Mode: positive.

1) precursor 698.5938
(57.0705) 0.58 (C4H9+) / (67.0547) 0.27 (C5H7+) / (69.0703) 0.28 (C5H9+) / (71.0859) 0.46 (C5H11+) / (81.0702) 0.72 (C6H9+) / (83.0858) 0.41 (C6H11+) / (85.1014) 0.31 (C6H13+) / (95.0857) 1.00 (C7H11+) / (97.1014) 0.24 (C7H13+) / (109.1014) 0.47 (C8H13+) / (135.1171) 0.17 (C10H15+) / (155.1434) 0.25 (C10H19O+) / (264.2690) 0.30 (C18H34N+) / (383.3160) 0.23 (C23H43O4+) / (411.3475) 0.76 (C25H47O4+) / (412.3507) 0.23 / (481.3893) 0.22 (C29H53O5+) / (509.4207) 0.16 (C31H57O5+)
-> Ion formula probably C41H80NO7+. Confidence 0.71. Observed at 7.8 min.

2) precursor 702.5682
(67.0547) 0.72 (C5H7+) / (69.0703) 0.25 (C5H9+) / (71.0496) 0.40 (C4H7O+) / (79.0545) 0.33 (C6H7+) / (81.0701) 1.00 (C6H9+) / (93.0700) 0.62 (C7H9+) / (95.0856) 0.71 (C7H11+) / (105.0700) 0.25 (C8H9+) / (107.0856) 0.38 (C8H11+) / (109.1014) 0.42 (C8H13+) / (119.0856) 0.23 (C9H11+) / (121.1013) 0.34 (C9H13+) / (135.1170) 0.53 (C10H15+) / (261.2213) 0.28 (C18H29O+) / (264.2691) 0.39 (C18H34N+) / (265.2721) 0.33 / (405.3004) 0.64 (C25H41O4+) / (407.3163) 0.75 (C25H43O4+)
-> Ion formula probably C43H76NO6+. Confidence 0.83. Observed at 7.8 min.

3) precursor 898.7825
(55.0548) 0.18 (C4H7+) / (57.0704) 0.21 (C4H9+) / (67.0546) 0.61 (C5H7+) / (69.0703) 0.40 (C5H9+) / (79.0544) 0.23 (C6H7+) / (81.0701) 1.00 (C6H9+) / (83.0858) 0.26 (C6H11+) / (91.8912) 0.27 / (93.0700) 0.32 (C7H9+) / (95.0856) 0.81 (C7H11+) / (105.0700) 0.18 (C8H9+) / (107.0858) 0.18 (C8H11+) / (109.1014) 0.33 (C8H13+) / (121.1013) 0.19 (C9H13+) / (123.1169) 0.15 (C9H15+) / (133.1012) 0.20 (C10H13+) / (135.1170) 0.18 (C10H15+) / (149.1329) 0.15 (C11H17+)
-> Likely formula C57H100O6 ([M+NH4]+, ion C57H104NO6+). Confidence 0.88. Observed at 7.9 min.

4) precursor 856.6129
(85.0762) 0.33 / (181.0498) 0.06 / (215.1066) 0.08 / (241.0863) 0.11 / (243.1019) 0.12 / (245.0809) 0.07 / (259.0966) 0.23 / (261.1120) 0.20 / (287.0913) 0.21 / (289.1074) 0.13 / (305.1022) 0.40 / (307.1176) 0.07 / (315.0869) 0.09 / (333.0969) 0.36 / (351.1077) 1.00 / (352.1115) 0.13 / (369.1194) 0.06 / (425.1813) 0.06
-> Fragments with one fitting formula: 85.0762 C4H9N2+. No formula scored well. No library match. Observed at 7.9 min.

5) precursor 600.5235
(55.0548) 0.12 (C4H7+) / (57.0340) 0.10 (C3H5O+) / (57.0704) 0.38 (C4H9+) / (67.0546) 0.16 (C5H7+) / (69.0703) 0.23 (C5H9+) / (71.0858) 0.30 (C5H11+) / (81.0701) 0.51 (C6H9+) / (83.0857) 0.19 (C6H11+) / (85.1014) 0.16 (C6H13+) / (95.0856) 0.54 (C7H11+) / (97.1013) 0.12 (C7H13+) / (109.1012) 0.29 (C8H13+) / (121.1011) 0.10 (C9H13+) / (123.1167) 0.11 (C9H15+) / (137.1327) 0.17 (C10H17+) / (285.2426) 0.31 (C17H33O3+) / (313.2740) 1.00 (C19H37O3+) / (327.2534) 0.24 (C19H35O4+)
-> Likely formula C35H66O6 ([M+NH4]+, ion C35H70NO6+). Confidence 0.92. Observed at 7.9 min.

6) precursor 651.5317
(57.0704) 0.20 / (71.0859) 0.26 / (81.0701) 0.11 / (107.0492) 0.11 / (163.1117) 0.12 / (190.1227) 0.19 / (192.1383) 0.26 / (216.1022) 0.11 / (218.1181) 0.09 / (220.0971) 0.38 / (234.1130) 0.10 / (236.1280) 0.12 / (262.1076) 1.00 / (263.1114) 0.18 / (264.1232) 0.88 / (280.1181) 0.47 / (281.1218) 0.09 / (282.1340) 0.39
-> Candidate ion formulas, none certain: C38H71N2O6+, score 0.57. If C38H71N2O6+: fragments: 282.1340 C14H20NO5+, 280.1181 C14H18NO5+, 264.1232 C14H18NO4+, 262.1076 C14H16NO4+, 236.1280 C13H18NO3+, 234.1130 C13H16NO3+, 220.0971 C12H14NO3+, 218.1181 C13H16NO2+, 216.1022 C13H14NO2+, 192.1383 C12H18NO+, 190.1227 C12H16NO+, 163.1117 C11H15O+, 107.0492 C7H7O+, 81.0701 C6H9+, 71.0859 C5H11+, 57.0704 C4H9+. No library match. Observed at 8.0 min.

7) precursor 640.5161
(57.0704) 0.29 (C4H9+) / (67.0547) 0.24 (C5H7+) / (71.0859) 0.35 (C5H11+) / (81.0701) 0.32 (C6H9+) / (93.0700) 0.17 (C7H9+) / (95.0856) 0.47 (C7H11+) / (107.0856) 0.16 (C8H11+) / (109.1013) 0.20 (C8H13+) / (135.1169) 0.19 (C10H15+) / (151.0757) 0.13 (C9H11O2+) / (193.0495) 0.24 (C10H9O4+) / (197.0809) 0.18 (C10H13O4+) / (207.0654) 0.24 (C11H11O4+) / (211.0603) 1.00 (C10H11O5+) / (225.0759) 0.63 (C11H13O5+) / (253.0708) 0.16 (C12H13O6+) / (327.2538) 0.24 (C19H35O4+) / (409.3315) 0.24 (C25H45O4+)
-> Tentatively Bullatacin, CCCCCCCCCCC(O)C1CCC(C2CCC(C(O)CCCCCCCCCCC(O)CC3=CC(C)OC3=O)O2)O1 or a related isomer (C37H66O7, [M+NH4]+). Confidence 0.52. Observed at 8.0 min.
Chance of each structure for C37H66O7 [M+NH4]+: 34% Bullatacin, CCCCCCCCCCC(O)C1CCC(C2CCC(C(O)CCCCCCCCCCC(O)CC3=CC(C)OC3=O)O2)O1 | 15% Bullatacinone, CCCCCCCCCCC(O)C1CCC(C2CCC(C(O)CCCCCCCCCCC3CC(CC(C)=O)C(=O)O3)O2)O1 | 5% CCCCCCCCCCCCC(O)C1CCC(C2CCC(C(O)CCCCC(O)CCCCCC3=CC(C)OC3=O)O2)O1 | 4% CCCCCCCCCCCCCCC(O)C1CCC(C2CCC(CC(O)CCCCCC(O)CC3=CC(C)OC3=O)O2)O1 | 42% not listed

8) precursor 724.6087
(57.0704) 0.50 (C4H9+) / (67.0546) 0.45 (C5H7+) / (69.0702) 0.26 (C5H9+) / (71.0858) 0.54 (C5H11+) / (79.0544) 0.18 (C6H7+) / (81.0701) 0.79 (C6H9+) / (83.0857) 0.32 (C6H11+) / (85.1013) 0.35 (C6H13+) / (93.0699) 0.23 (C7H9+) / (95.0856) 1.00 (C7H11+) / (97.1014) 0.20 (C7H13+) / (107.0856) 0.18 (C8H11+) / (109.1013) 0.49 (C8H13+) / (121.1013) 0.28 (C9H13+) / (135.1169) 0.31 (C10H15+) / (257.2112) 0.22 (C15H29O3+) / (411.3470) 0.95 (C25H47O4+) / (412.3504) 0.32
-> Ion formula probably C43H82NO7+. Observed at 8.0 min.

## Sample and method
Species: Mus musculus
Instrument: Q Exactive
Method: C18 positive mode DDA Q Exactive
Project: Maternal Infant Mouse Antibiotics
